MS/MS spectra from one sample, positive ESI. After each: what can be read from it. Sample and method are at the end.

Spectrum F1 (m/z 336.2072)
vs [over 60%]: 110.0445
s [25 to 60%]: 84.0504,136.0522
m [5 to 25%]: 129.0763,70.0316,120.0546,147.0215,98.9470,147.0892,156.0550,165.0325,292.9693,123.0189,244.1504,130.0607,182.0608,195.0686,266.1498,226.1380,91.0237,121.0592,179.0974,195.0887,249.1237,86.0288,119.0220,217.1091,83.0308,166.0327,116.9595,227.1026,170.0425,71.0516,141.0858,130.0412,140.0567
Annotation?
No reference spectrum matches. Formula: undetermined. Small ions: 156.0550 C9H6N3+, 123.0189 C5H3N2O2+. Eluted at 261 s.

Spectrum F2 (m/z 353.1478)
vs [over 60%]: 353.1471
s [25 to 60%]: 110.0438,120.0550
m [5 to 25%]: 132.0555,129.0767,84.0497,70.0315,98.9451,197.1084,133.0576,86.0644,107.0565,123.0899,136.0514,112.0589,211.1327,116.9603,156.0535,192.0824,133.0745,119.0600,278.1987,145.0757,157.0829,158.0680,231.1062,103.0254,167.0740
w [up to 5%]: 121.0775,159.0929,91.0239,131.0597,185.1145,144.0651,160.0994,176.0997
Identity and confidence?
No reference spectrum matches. Formula: undetermined. Small ions: 145.0757 C9H9N2+, 132.0555 C7H6N3+, 119.0600 C7H7N2+. Eluted at 246 s.

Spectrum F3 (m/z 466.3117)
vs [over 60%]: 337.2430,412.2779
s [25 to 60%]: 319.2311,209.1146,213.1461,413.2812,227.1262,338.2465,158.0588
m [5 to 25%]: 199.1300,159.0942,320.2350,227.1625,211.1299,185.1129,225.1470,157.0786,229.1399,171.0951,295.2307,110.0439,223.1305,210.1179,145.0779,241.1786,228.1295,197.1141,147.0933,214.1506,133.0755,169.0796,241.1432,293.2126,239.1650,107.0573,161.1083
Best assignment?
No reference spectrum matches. Formula: undetermined. Neutral losses: 3 H2O to 412.2779. Small ions: 133.0755 C8H9N2+. Eluted at 228 s.

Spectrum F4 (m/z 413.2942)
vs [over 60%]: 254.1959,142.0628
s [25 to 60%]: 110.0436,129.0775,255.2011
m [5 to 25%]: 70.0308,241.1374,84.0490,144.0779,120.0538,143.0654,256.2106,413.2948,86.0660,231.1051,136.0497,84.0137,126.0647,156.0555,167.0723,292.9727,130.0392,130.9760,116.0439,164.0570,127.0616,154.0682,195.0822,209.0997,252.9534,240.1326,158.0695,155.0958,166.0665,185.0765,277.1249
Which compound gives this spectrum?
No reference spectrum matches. Formula: undetermined. Small ions: 156.0555 C9H6N3+, 130.0392 C7H4N3+. Eluted at 256 s.

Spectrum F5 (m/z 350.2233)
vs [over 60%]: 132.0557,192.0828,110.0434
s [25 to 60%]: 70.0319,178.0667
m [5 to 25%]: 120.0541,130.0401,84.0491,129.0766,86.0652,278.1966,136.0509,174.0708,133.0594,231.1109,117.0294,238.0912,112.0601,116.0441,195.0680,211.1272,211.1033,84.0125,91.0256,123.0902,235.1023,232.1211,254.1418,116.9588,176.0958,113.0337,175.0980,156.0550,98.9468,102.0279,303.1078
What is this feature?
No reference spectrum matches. Formula: undetermined. Small ions: 156.0550 C9H6N3+, 130.0401 C7H4N3+. Eluted at 245 s.

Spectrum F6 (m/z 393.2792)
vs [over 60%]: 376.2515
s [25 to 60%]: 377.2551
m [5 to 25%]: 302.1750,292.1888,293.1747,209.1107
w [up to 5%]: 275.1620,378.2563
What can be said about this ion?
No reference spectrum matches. Candidate ion formulas, none certain: C19H41N2O4S+ 0.38. Neutral losses: NH3 to 376.2515. Eluted at 263 s.

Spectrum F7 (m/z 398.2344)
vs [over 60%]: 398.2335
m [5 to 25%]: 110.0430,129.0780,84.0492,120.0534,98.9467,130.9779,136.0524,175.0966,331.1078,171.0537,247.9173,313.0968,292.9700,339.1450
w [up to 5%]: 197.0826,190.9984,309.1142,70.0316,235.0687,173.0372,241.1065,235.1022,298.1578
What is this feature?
Tentative composition C24H32NO4+. This scan alone may not settle the call. Eluted at 268 s.

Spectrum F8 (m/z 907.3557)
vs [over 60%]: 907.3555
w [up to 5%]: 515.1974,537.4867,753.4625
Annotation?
Tentative composition C42H60NaO20+. This scan alone may not settle the call. Estimated probability 0.70. Eluted at 393 s.

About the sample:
Organism or sample type: Paenibacillus
Acquired on: impact HD
Study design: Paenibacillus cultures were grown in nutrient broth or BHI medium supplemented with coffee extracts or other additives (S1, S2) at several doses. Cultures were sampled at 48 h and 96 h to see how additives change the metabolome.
This injection: time: 48 h; medium: Nutrient Broth; material: bacterial culture extract
Dataset: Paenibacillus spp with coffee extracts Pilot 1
